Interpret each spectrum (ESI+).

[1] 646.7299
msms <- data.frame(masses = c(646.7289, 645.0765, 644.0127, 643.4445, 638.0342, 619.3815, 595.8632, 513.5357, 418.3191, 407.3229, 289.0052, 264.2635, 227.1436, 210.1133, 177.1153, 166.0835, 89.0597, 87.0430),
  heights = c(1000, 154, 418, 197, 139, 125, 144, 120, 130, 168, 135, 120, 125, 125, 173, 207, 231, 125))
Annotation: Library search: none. Formula: undetermined. Small ions: 89.0597 C4H9O2+. Possible markers: 89.0597 (polyethylene glycol unit). It comes off at 433 s.

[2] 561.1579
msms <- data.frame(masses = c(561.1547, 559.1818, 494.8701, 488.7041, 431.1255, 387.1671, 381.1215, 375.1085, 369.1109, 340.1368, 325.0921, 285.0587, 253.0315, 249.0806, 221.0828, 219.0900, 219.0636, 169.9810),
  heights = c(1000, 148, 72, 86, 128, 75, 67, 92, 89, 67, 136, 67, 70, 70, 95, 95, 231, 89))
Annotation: Ion formula C25H30NaO13+; adduct and structure open. This ion alone may not settle the call. It comes off at 167 s.

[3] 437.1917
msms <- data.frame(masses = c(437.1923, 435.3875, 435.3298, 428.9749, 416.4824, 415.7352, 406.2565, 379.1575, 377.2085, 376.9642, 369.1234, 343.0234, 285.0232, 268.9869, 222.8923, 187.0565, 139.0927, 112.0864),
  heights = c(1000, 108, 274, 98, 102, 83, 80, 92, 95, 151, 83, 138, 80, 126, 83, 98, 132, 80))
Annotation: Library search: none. Formula: undetermined. Small ions: 112.0864 C5H10N3+. It comes off at 331 s.

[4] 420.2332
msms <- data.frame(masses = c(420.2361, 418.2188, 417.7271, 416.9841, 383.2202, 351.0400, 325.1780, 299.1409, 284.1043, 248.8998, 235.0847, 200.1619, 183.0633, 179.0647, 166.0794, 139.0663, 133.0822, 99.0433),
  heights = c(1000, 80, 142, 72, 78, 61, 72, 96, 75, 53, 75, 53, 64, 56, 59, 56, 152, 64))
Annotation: Best ion formula, uncertain: C21H35NNaO6+. This ion alone may not settle the call. It comes off at 200 s.

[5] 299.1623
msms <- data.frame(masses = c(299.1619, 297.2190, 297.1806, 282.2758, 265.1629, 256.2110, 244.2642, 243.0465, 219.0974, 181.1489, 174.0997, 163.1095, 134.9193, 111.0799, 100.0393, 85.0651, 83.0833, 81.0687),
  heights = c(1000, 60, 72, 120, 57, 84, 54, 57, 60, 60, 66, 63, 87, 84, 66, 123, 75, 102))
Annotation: Best ion formula, uncertain: C17H24NaO3+. This ion alone may not settle the call. It comes off at 344 s.

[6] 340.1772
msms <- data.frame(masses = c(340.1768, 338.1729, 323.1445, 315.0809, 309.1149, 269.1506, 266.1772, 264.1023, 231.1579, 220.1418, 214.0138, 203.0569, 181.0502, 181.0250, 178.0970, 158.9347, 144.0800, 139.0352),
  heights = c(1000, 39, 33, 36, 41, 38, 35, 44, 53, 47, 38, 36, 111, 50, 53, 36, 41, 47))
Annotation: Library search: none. Formula: undetermined. Mass differences fit C2H2O3 to 266.1772. Small ions: 144.0800 C10H10N+. It comes off at 171 s.
